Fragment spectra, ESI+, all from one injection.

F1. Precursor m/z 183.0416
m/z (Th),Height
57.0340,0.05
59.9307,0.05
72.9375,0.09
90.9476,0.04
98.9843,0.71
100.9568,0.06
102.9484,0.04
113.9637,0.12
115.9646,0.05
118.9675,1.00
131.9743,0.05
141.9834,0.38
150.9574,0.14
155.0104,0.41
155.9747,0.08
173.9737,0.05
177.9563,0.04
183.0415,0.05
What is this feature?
Main product ions: 155.0104 C3H8O5P+, 98.9843 H4O4P+, 57.0340 C3H5O+. C5H12O5P+; most likely C5H11O5P as [M+H]+. No structure assigned. Some main peaks are unassigned, so the spectrum may be mixed. RT = 6.7 min

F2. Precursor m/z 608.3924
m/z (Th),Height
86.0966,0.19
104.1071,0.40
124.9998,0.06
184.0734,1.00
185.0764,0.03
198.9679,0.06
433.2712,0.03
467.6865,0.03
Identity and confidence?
A weak lead: PC 22:1;O, C30H58NO9P, [M+H]+. Estimated probability 0.77. RT = 6.7 min

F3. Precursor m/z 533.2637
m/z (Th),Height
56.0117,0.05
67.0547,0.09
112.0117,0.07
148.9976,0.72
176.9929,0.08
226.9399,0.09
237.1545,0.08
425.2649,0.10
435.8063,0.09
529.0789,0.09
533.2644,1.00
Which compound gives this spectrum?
C27H43NaO7P+; most likely C27H43O7P as [M+Na]+. No structure assigned. This scan alone may not settle the call. Estimated probability 0.83. RT = 6.8 min.
Candidates for C27H43O7P [M+Na]+, with the chance of each: CCC=CCC=CCC=CCC=CCC=CCC=CCCC(=O)OCC(O)COP(=O)(O)OCC (in silico) (15%); CCC=CCC=CCC=CCC=CCC=CCC=CCCC(=O)OCC(O)COP(=O)(OC)OC (3%); none of these (82%)

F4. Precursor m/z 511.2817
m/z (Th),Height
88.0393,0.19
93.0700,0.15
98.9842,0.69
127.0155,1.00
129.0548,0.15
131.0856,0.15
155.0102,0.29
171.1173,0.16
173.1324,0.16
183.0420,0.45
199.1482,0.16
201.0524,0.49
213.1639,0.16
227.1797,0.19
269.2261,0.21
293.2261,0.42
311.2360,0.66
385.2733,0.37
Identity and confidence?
Main product ions: 385.2733 C25H37O3+, 293.2261 C22H29+, 201.0524 C5H14O6P+, 183.0420 C5H12O5P+, 127.0155 C2H8O4P+, 98.9842 H4O4P+. Ion formula probably C27H44O7P+. Estimated probability 0.65. RT = 6.8 min.
Candidates for C27H43O7P [M+H]+, with the chance of each: CCC=CCC=CCC=CCC=CCC=CCC=CCCC(=O)OCC(O)COP(=O)(O)OCC (in silico) (18%); none of these (82%)

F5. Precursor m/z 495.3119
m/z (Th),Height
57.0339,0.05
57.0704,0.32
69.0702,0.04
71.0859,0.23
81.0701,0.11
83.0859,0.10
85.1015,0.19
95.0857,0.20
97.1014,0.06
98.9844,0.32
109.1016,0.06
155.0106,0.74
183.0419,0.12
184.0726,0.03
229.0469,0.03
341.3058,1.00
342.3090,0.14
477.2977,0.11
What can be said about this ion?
Small ions: 109.1016 C8H13+, 97.1014 C7H13+, 95.0857 C7H11+, 85.1015 C6H13+, 83.0859 C6H11+, 81.0701 C6H9+, 71.0859 C5H11+, 57.0704 C4H9+. RT = 7.2 min

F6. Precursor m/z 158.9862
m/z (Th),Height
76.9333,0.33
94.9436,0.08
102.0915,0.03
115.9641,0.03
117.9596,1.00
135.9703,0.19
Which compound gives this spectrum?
Reads as inorganic or metal-containing ion. Estimated probability 0.80. RT = 7.2 min

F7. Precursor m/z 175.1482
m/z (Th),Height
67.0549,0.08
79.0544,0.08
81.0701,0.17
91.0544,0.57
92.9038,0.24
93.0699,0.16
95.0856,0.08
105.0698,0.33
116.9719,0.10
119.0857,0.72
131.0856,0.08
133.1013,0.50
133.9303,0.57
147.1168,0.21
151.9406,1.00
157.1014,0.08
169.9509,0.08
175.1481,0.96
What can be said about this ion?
Fragments: 133.1013 C10H13+, 119.0857 C9H11+, 91.0544 C7H7+. Ion formula C13H19+; adduct and structure open. Estimated probability 1.00. RT = 7.3 min

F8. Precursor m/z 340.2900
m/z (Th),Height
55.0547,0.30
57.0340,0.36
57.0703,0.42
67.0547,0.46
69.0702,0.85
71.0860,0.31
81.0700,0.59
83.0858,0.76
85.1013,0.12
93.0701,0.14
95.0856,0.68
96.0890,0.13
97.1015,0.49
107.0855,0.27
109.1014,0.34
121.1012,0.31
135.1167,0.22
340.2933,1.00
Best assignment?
Small ions: 97.1015 C7H13+, 95.0856 C7H11+, 83.0858 C6H11+, 81.0700 C6H9+, 69.0702 C5H9+, 67.0547 C5H7+, 57.0703 C4H9+, 57.0340 C3H5O+. RT = 7.4 min

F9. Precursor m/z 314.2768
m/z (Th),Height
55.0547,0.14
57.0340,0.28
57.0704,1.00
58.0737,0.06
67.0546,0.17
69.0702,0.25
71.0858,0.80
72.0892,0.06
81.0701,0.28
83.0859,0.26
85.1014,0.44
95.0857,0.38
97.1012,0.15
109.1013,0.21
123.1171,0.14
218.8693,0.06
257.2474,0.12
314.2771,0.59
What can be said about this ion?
A weak lead: MG 16:0, C19H38O4, [M+H-H2O]+. The selected precursor is its M+1 isotope peak. Estimated probability 0.70. RT = 7.7 min

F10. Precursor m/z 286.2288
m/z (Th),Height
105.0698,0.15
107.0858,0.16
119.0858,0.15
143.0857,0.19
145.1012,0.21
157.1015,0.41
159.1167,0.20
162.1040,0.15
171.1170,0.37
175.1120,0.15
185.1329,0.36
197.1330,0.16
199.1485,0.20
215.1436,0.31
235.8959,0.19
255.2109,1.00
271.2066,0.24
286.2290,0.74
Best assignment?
Small ions: 171.1170 C13H15+, 159.1167 C12H15+, 157.1015 C12H13+, 145.1012 C11H13+, 143.0857 C11H11+, 119.0858 C9H11+, 107.0858 C8H11+, 105.0698 C8H9+. RT = 7.8 min

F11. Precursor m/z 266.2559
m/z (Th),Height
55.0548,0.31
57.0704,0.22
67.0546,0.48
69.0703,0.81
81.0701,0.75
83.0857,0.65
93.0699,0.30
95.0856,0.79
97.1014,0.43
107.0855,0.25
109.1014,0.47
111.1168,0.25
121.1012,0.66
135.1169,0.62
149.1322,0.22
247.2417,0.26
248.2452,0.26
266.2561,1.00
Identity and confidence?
A weak lead: FA 18:1, C18H34O2, [M+H-H2O]+. The selected precursor is its M+1 isotope peak. Estimated probability 0.57. RT = 7.9 min

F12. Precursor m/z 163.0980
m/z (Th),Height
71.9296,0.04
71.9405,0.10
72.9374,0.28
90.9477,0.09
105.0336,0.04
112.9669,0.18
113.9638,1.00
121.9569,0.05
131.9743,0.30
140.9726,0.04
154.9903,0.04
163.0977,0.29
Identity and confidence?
Ion formula probably C8H11N4+. The call may need more than this one scan. Some main peaks are unassigned, so the spectrum may be mixed. RT = 7.9 min

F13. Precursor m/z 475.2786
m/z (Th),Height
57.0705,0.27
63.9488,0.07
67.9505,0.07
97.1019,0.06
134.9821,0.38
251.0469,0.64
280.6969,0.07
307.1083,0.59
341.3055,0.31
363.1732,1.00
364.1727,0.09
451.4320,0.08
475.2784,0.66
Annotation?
Peaks explained: 341.3055 C21H41O3+, 134.9821 CH5NaO4P+, 97.1019 C7H13+, 57.0705 C4H9+. Ion formula probably C22H45NaO7P+. RT = 8.0 min

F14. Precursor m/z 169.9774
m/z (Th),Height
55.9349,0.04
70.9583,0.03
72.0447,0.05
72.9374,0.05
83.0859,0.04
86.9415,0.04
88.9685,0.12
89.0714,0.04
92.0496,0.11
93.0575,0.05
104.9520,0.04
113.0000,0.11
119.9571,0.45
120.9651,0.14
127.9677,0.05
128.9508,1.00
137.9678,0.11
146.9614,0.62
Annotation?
Reads as inorganic or metal-containing ion. Estimated probability 0.80. RT = 8.4 min

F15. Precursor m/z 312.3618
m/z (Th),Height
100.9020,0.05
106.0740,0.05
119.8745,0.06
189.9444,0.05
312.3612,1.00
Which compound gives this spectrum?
Ion formula probably C21H46N+. This scan alone may not settle the call. RT = 8.5 min

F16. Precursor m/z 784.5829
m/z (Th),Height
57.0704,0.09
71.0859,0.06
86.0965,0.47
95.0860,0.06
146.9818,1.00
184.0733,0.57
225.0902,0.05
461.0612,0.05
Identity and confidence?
Main product ions: 146.9818 C2H5NaO4P+, 86.0965 C5H12N+, 71.0859 C5H11+, 57.0704 C4H9+. Ion formula C42H84NNaO8P+; adduct and structure open. Estimated probability 0.95. RT = 8.8 min

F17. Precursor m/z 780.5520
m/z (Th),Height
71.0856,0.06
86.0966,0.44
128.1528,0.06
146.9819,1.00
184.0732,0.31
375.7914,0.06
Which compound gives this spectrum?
Main product ions: 146.9819 C2H5NaO4P+, 86.0966 C5H12N+, 71.0856 C5H11+. Ion formula probably C42H80NNaO8P+. Estimated probability 0.88. RT = 8.8 min

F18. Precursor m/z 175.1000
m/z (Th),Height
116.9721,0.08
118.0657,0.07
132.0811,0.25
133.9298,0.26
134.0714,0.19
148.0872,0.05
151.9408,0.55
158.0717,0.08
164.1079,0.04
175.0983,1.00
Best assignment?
Small ions: 158.0717 C9H8N3+, 148.0872 C8H10N3+, 132.0811 C9H10N+, 118.0657 C8H8N+. RT = 9.3 min

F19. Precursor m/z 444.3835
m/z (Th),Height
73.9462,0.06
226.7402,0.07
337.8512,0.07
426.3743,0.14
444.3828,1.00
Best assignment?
Ion formula probably C29H50NO2+. RT = 10.1 min

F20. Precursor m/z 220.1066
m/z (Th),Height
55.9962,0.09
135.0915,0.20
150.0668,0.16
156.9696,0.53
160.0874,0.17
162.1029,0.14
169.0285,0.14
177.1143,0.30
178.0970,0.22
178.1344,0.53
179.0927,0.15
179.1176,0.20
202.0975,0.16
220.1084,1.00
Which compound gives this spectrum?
Losses from the precursor: H2O to 202.0975, C2H2O to 178.0970. Small ions: 162.1029 C9H12N3+, 135.0915 C8H11N2+. RT = 11.7 min

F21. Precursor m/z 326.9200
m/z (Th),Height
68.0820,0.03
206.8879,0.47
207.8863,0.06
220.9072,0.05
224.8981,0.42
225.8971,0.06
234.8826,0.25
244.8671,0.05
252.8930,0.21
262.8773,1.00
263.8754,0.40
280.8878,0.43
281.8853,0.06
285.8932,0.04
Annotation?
Reads as inorganic or metal-containing ion. Estimated probability 0.80. RT = 12.0 min

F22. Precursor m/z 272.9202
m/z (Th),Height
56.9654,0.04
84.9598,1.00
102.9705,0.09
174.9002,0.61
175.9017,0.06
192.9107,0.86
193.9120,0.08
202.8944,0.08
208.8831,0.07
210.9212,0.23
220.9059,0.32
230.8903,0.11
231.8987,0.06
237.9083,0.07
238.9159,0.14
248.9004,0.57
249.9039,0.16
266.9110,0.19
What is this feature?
Reads as inorganic or metal-containing ion. Estimated probability 0.80. RT = 12.0 min

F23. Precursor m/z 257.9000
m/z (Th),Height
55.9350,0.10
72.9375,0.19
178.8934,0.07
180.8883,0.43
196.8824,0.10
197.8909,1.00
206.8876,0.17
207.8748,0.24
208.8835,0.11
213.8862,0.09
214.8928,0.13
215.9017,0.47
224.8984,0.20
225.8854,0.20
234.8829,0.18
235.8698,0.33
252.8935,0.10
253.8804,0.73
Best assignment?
Reads as inorganic or metal-containing ion. Estimated probability 0.80. RT = 12.0 min

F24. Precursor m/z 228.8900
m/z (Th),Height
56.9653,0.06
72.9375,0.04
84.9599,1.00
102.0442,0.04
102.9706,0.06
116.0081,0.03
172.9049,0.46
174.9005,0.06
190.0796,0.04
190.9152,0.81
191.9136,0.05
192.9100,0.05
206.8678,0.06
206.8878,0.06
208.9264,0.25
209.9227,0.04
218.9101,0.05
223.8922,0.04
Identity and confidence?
Reads as inorganic or metal-containing ion. Estimated probability 0.80. RT = 12.1 min

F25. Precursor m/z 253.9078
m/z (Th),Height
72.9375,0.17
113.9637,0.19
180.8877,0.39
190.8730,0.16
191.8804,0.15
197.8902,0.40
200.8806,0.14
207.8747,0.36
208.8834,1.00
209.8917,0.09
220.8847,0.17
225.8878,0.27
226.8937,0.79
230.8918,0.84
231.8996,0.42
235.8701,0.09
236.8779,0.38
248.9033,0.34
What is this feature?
Reads as inorganic or metal-containing ion. Estimated probability 0.80. RT = 12.1 min

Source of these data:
Organism or sample type: Mus musculus
Acquired on: Q Exactive
Study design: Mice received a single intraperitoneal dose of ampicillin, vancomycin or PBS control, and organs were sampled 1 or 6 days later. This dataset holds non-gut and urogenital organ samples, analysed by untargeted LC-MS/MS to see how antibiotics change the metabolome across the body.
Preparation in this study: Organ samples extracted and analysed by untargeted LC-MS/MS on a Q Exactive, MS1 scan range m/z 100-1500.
Sample: sex: female
Data set: ABX 3D Mouse Plates 22-28
